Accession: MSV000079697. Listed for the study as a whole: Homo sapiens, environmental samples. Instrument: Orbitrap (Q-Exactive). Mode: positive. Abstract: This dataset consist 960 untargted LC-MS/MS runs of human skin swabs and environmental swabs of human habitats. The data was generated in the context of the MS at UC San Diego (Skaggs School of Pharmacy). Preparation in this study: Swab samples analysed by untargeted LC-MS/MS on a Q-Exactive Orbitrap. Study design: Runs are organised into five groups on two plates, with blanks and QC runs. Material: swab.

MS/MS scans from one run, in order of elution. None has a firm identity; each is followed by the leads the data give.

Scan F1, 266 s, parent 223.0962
strong (>30%): 149.023 [C8H5O3+ (loss of C4H10O)]
medium (5-30%): 150.027 177.055 [C10H9O3+ (loss of C2H6O)]
-> [M+H]+ of C12H14O4, probably Diethyl phthalate, CCOC(=O)c1ccccc1C(=O)OCC.
Possible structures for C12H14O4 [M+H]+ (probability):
  Diethyl phthalate, CCOC(=O)c1ccccc1C(=O)OCC (0.86)
  something else (0.14)

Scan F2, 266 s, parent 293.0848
strong (>30%): 156.995 [C6H5O3S+] 293.084 [C15H17O4S+ (precursor)]
medium (5-30%): 81.070 [C6H9+] 93.070 [C7H9+] 95.086 [C7H11+] 105.034 [C7H5O+] 107.086 [C8H11+] 109.029 [C6H5O2+] 111.044 [C6H7O2+] 121.040 151.112 157.999 251.037 [C12H11O4S+ (loss of C3H6)]
weak (<5%): 95.050 [C6H7O+] 109.101 [C8H13+] 121.101 [C9H13+] 252.040 275.200 277.216
-> [M+H]+ of C15H16O4S; best candidate, uncertain: 4-((4-Isopropoxyphenyl)sulfonyl)phenol, CC(C)Oc1ccc(S(=O)(=O)c2ccc(O)cc2)cc1. Likely class: Benzene and substituted derivatives.
Possible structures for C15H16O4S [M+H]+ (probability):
  4-((4-Isopropoxyphenyl)sulfonyl)phenol, CC(C)Oc1ccc(S(=O)(=O)c2ccc(O)cc2)cc1 (0.59)
  something else (0.41)

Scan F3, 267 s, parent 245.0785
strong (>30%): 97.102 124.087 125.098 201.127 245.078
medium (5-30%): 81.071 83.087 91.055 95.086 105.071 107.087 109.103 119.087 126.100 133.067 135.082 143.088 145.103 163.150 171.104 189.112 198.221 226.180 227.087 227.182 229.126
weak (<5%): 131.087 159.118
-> Tentative composition C12H14NaO4+. This ion alone may not settle the call.

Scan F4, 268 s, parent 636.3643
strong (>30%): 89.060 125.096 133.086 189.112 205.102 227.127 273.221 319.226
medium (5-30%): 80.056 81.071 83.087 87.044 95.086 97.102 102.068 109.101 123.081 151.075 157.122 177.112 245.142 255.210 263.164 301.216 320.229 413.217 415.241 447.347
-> Small ions: 123.081 C8H11O+, 109.101 C8H13+, 97.102 C7H13+, 95.086 C7H11+, 89.060 C4H9O2+, 87.044 C4H7O2+, 81.071 C6H9+. Tentative formulas, best first: C34H55NO8P+, score 0.28.

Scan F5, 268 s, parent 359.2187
strong (>30%): 359.219 [C20H32NaO4+ (precursor)]
medium (5-30%): 95.087 109.101 [C8H13+] 115.087 116.071 119.086 [C9H11+] 226.216 255.210 [C19H27+] 273.221 319.226 323.198 324.201 341.209 [C20H30NaO3+ (loss of H2O)]
weak (<5%): 81.070 [C6H9+] 91.056 93.071 [C7H9+] 97.102 [C7H13+] 105.070 [C8H9+] 107.086 [C8H11+] 121.101 [C9H13+] 123.082 123.117 [C9H15+] 147.119 151.113 197.156 203.109 301.221 342.218 [C20H31NaO3+•]
-> Ion C20H32NaO4+, likely [M+Na]+ of C20H32O4; structure open.
Possible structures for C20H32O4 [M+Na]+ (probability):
  Prostaglandin A1, CCCCCC(O)C=CC1C=CC(=O)C1CCCCCCC(=O)O (0.25)
  something else (0.75)

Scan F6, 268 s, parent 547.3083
strong (>30%): 83.086 [C6H11+] 89.060 [C4H9O2+] 97.102 [C7H13+] 111.081 [C7H11O+] 125.096 [C8H13O+] 133.086 143.070 [C7H11O3+] 175.096 [C8H15O4+] 189.112 [C9H17O4+] 213.112 [C11H17O4+] 227.128 [C12H19O4+] 245.138 [C12H21O5+] 511.290 [C27H43O9+ (loss of 2 H2O)]
medium (5-30%): 107.086 [C8H11+] 129.091 [C7H13O2+] 153.093 157.086 [C8H13O3+] 199.096 [C10H15O4+] 231.122 [C11H19O5+] 341.195 [C18H29O6+] 355.211 [C19H31O6+] 359.206 [C18H31O7+] 369.228 [C20H33O6+] 373.222 [C19H33O7+] 387.206 387.245 401.217 [C20H33O8+] 529.298 [C27H45O10+ (loss of H2O)]
-> Tentative composition C27H47O11+.

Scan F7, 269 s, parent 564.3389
strong (>30%): 83.086 [C6H11+] 87.045 [C4H7O2+] 89.060 [C4H9O2+] 97.102 [C7H13+] 125.096 [C8H13O+] 133.086 143.070 [C7H11O3+] 175.096 [C8H15O4+] 189.112 [C9H17O4+] 213.112 [C11H17O4+] 227.127 [C12H19O4+] 245.138 [C12H21O5+] 359.206 [C18H31O7+] 369.226 [C20H33O6+] 511.291 [C27H43O9+ (loss of 2 H2O + NH3)] 529.299 [C27H45O10+ (loss of H2O + NH3)]
medium (5-30%): 81.070 [C6H9+] 95.087 107.087 111.081 [C7H11O+] 135.080 [C9H11O+] 199.099 [C13H13NO+•] 341.196 [C18H29O6+] 387.206 387.245 401.216 [C20H33O8+] 415.232 [C21H35O8+] 475.113
-> Tentative composition C27H50NO11+.

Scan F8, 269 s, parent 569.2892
strong (>30%): 89.060 [C4H9O2+] 569.294 [C27H46NaO11+ (precursor)]
medium (5-30%): 80.055 81.070 [C6H9+] 83.086 [C6H11+] 87.045 [C4H7O2+] 95.087 97.102 [C7H13+] 99.044 [C5H7O2+] 101.060 [C5H9O2+] 102.068 107.087 109.102 [C8H13+] 123.080 [C8H11O+] 125.096 [C8H13O+] 133.086 135.082 149.097 [C10H13O+] 177.112 [C8H17O4+] 189.113 [C9H17O4+] 227.128 [C12H19O4+] 271.190 [C15H27O4+] 381.187 [C18H30NaO7+]
weak (<5%): 97.066 117.093 131.072 211.097 [C11H15O4+] 409.227
-> Tentative composition C27H46NaO11+. This ion alone may not settle the call.

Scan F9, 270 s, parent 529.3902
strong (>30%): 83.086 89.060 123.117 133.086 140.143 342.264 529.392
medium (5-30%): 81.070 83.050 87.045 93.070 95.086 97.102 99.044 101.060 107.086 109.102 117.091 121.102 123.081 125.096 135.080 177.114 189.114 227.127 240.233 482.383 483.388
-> Small ions: 140.143 C9H18N+, 123.117 C9H15+, 121.102 C9H13+, 109.102 C8H13+, 107.086 C8H11+, 101.060 C5H9O2+, 99.044 C5H7O2+, 97.102 C7H13+, 95.086 C7H11+, 93.070 C7H9+, 89.060 C4H9O2+, 87.045 C4H7O2+, 83.086 C6H11+, 83.050 C5H7O+, 81.070 C6H9+.

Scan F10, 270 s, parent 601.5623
strong (>30%): 240.232 [C15H30NO+] 301.285 [C17H37N2O2+]
medium (5-30%): 241.235 302.288
-> Tentative composition C34H73N4O4+.
Possible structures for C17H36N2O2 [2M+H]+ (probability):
  lauramidopropyl dimethylamine oxide, CCCCCCCCCCCC(=O)NCCC[N+](C)(C)[O-] (0.30)
  something else (0.70)

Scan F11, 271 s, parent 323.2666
strong (>30%): 140.037 262.214 [C15H29NNaO+ (loss of C2H7NO)]
medium (5-30%): 81.071 91.056 95.086 [C7H11+] 105.034 107.086 [C8H11+] 121.101 [C9H13+] 141.041 142.035 173.132 [C13H17+] 233.096 241.195 259.205 260.209 263.217 287.200 289.180 308.249
weak (<5%): 93.071 99.081 [C6H11O+] 109.103 119.086 [C9H11+] 123.081 [C8H11O+] 305.216
-> [M+Na]+ of C17H36N2O2; probably lauramidopropyl dimethylamine oxide, CCCCCCCCCCCC(=O)NCCC[N+](C)(C)[O-] or a near isomer. Likely class: Fatty Acyls. This ion alone may not settle the call.

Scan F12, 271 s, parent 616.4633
strong (>30%): 117.091 [C6H13O2+] 175.133 [C9H19O3+]
medium (5-30%): 87.045 [C4H7O2+] 89.060 [C4H9O2+] 97.102 [C7H13+] 99.081 [C6H11O+] 115.076 [C6H11O2+] 118.096 125.096 [C8H13O+] 133.086 189.112 [C9H17O4+] 227.128 [C12H19O4+] 233.174 [C12H25O4+] 447.346
weak (<5%): 139.075 [C8H11O2+] 176.139 291.218 [C15H31O5+]
-> [M+NH4]+ of C30H62O11; probably PPG (10), CC(O)COC(C)COC(C)COC(C)COC(C)COC(C)COC(C)COC(C)COC(C)COC(C)CO or a near isomer. Likely class: Organooxygen compounds.
Possible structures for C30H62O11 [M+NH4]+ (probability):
  PPG (10), CC(O)COC(C)COC(C)COC(C)COC(C)COC(C)COC(C)COC(C)COC(C)COC(C)CO (0.46)
  CC(O)COC(C)COC(C)COC(C)COC(C)COCC(C)OCC(C)OCC(C)OCC(C)OCC(C)O (0.05)
  something else (0.49)

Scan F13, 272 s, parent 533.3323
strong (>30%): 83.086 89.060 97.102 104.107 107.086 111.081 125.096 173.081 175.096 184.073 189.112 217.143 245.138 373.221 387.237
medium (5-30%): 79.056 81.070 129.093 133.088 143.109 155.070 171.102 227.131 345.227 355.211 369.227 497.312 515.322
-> Precursor loses H2O to 515.322, 2 H2O to 497.312. Small ions: 111.081 C7H11O+, 107.086 C8H11+, 104.107 C5H14NO+, 97.102 C7H13+, 89.060 C4H9O2+, 83.086 C6H11+, 81.070 C6H9+.

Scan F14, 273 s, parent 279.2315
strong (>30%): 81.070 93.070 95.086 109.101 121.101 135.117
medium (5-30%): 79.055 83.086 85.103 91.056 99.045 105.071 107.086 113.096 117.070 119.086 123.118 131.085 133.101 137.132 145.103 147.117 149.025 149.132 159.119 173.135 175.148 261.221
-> Precursor loses H2O to 261.221. Tentative formulas, best first: C18H31O2+, score 0.89. Assuming C18H31O2+: assigned ions: 261.221 C18H29O+, 175.148 C13H19+, 149.132 C11H17+, 147.117 C11H15+, 137.132 C10H17+, 135.117 C10H15+, 131.085 C10H11+, 121.101 C9H13+, 119.086 C9H11+, 117.070 C9H9+, 113.096 C7H13O+, 109.101 C8H13+, 107.086 C8H11+, 95.086 C7H11+, 93.070 C7H9+, 83.086 C6H11+, 81.070 C6H9+, 79.055 C6H7+.

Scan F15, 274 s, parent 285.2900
strong (>30%): 240.232 [C15H30NO+ (loss of C2H7N)] 285.290 [C17H37N2O+ (precursor)]
medium (5-30%): 241.235
-> [M+H]+ of C17H36N2O; probably N-[3-(Dimethylamino)propyl]dodecanamide, CCCCCCCCCCCC(=O)NCCCN(C)C or a near isomer. Likely class: Fatty Acyls.
Possible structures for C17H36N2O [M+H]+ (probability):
  N-[3-(Dimethylamino)propyl]dodecanamide, CCCCCCCCCCCC(=O)NCCCN(C)C (0.90)
  something else (0.10)

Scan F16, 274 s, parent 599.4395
strong (>30%): 87.045 [C4H7O2+] 89.060 [C4H9O2+] 117.091 [C6H13O2+] 133.086 135.082 175.133 [C9H19O3+] 209.117 [C12H17O3+] 240.232
medium (5-30%): 81.070 [C6H9+] 93.070 [C7H9+] 95.087 97.065 [C6H9O+] 97.102 [C7H13+] 99.045 [C5H7O2+] 99.082 102.068 107.086 [C8H11+] 109.101 [C8H13+] 115.076 [C6H11O2+] 123.082 125.096 [C8H13O+] 169.158 [C11H21O+] 173.099 177.113 [C8H17O4+] 189.115 227.131 301.285 447.347
-> [M+H]+ of C30H62O11; probably PPG (10), CC(O)COC(C)COC(C)COC(C)COC(C)COC(C)COC(C)COC(C)COC(C)COC(C)CO or a near isomer. Likely class: Organooxygen compounds. This scan alone may not settle the call.
Possible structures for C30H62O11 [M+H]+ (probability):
  PPG (10), CC(O)COC(C)COC(C)COC(C)COC(C)COC(C)COC(C)COC(C)COC(C)COC(C)CO (0.41)
  CC(O)COC(C)COC(C)COC(C)COC(C)COCC(C)OCC(C)OCC(C)OCC(C)OCC(C)O (0.07)
  something else (0.52)

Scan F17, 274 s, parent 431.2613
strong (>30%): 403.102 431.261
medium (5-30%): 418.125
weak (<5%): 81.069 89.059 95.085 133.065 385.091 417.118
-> Ion formula C20H40NaO8+; adduct and structure open. This ion alone may not settle the call.

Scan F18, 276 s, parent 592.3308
strong (>30%): 125.096 [C8H13O+] 189.112 [C9H17O4+] 213.112 [C11H17O4+] 227.127 [C12H19O4+] 387.201 [C19H31O8+]
medium (5-30%): 83.086 [C6H11+] 89.060 [C4H9O2+] 97.102 [C7H13+] 111.081 [C7H11O+] 139.075 [C8H11O2+] 143.070 [C7H11O3+] 153.091 [C9H13O2+] 157.086 [C8H13O3+] 171.101 [C9H15O3+] 175.096 [C8H15O4+] 199.096 [C10H15O4+] 228.131 245.138 [C12H21O5+] 369.190 [C19H29O7+] 383.205 [C20H31O7+] 388.204 397.221 [C21H33O7+] 401.216 [C20H33O8+] 415.232 [C21H35O8+] 521.273 [C28H41O9+ (loss of H9NO3)] 539.284 [C28H43O10+ (loss of 2 H2O + NH3)] 540.288 557.294 [C28H45O11+ (loss of H2O + NH3)]
-> Tentative composition C28H50NO12+.

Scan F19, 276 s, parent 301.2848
strong (>30%): 240.232 [C15H30NO+ (loss of C2H7NO)]
medium (5-30%): 241.235 301.284 [C17H37N2O2+ (precursor)]
-> [M+H]+ of C17H36N2O2; probably lauramidopropyl dimethylamine oxide, CCCCCCCCCCCC(=O)NCCC[N+](C)(C)[O-] or a near isomer. Likely class: Fatty Acyls.
Possible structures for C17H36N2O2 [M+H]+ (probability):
  lauramidopropyl dimethylamine oxide, CCCCCCCCCCCC(=O)NCCC[N+](C)(C)[O-] (0.76)
  something else (0.24)
